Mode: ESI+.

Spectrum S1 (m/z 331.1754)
strong (>30%): 113.0598 [C6H9O2+]
medium (5-30%): 111.0441 [C6H7O2+] 157.0134 [C6H5O5+ loss of C10H22O2] 183.0290 183.1019 [C10H15O3+ loss of C6H12O4] 201.0394 [C8H9O6+ loss of C8H18O] 229.1355 303.1695 313.1734
weak (<5%): 93.0699 [C7H9+] 95.0855 [C7H11+] 143.0856 [C11H11+ loss of C5H16O7] 155.0343 [C7H7O4+ loss of C9H20O3] 157.0501 [C7H9O4+ loss of C9H18O3] 157.1015 [C12H13+ loss of C4H14O7] 271.1417 285.1850
Best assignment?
C16H27O7+; most likely C16H26O7 as [M+H]+. No structure assigned. A better scan would help confirm this. Estimated probability 0.75. Retention 8.6 min.

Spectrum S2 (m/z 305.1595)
strong (>30%): 113.0598 [C6H9O2+ loss of C8H16O5] 114.0632 129.0183 [C5H5O4+ loss of C9H20O3]
medium (5-30%): 185.0811 [C9H13O4+ loss of C5H12O3]
weak (<5%): 157.0134 [C6H5O5+ loss of C8H20O2]
What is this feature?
[M+H]+ of C14H24O7; a weak lead is 1,3-Dibutyl citrate, CCCCOC(=O)CC(O)(CC(=O)OCCCC)C(=O)O or something close to it. Class: Carboxylic acids and derivatives. Estimated probability 0.51. Retention 8.6 min.
Ranked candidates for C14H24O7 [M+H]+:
  5-butoxy-3-butoxycarbonyl-3-hydroxy-5-oxopentanoic acid, CCCCOC(=O)CC(O)(CC(=O)O)C(=O)OCCCC 0.18
  1,3-Dibutyl citrate, CCCCOC(=O)CC(O)(CC(=O)OCCCC)C(=O)O 0.10
  CCCCOC(=O)CC(O)(CC(=O)OCC)C(=O)OCC 0.08
  other 0.64

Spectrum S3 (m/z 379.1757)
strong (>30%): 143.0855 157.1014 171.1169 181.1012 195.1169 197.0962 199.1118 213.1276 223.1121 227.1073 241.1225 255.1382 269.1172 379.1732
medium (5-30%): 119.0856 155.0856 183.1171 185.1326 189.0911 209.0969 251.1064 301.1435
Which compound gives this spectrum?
Candidate ion formulas, none certain: C20H27O7+ 0.82. The first would be C20H26O7 as [M+H]+. Under C20H27O7+: assigned ions: 301.1435 C18H21O4+, 269.1172 C17H17O3+, 255.1382 C17H19O2+, 251.1064 C17H15O2+, 241.1225 C16H17O2+, 227.1073 C15H15O2+, 213.1276 C15H17O+, 199.1118 C14H15O+, 197.0962 C14H13O+, 195.1169 C15H15+, 189.0911 C12H13O2+, 185.1326 C14H17+, 183.1171 C14H15+, 181.1012 C14H13+, 171.1169 C13H15+, 157.1014 C12H13+, 155.0856 C12H11+, 143.0855 C11H11+, 119.0856 C9H11+. Neutral losses: C6H12O6 to 199.1118. Retention 8.7 min.

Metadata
Source given for the study: environmental samples
Instrument: Q Exactive
Preparation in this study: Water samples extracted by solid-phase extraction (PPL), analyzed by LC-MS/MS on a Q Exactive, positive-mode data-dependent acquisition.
Extract: solid-phase extraction (PPL)
Setting: coral reef, Moorea
Material: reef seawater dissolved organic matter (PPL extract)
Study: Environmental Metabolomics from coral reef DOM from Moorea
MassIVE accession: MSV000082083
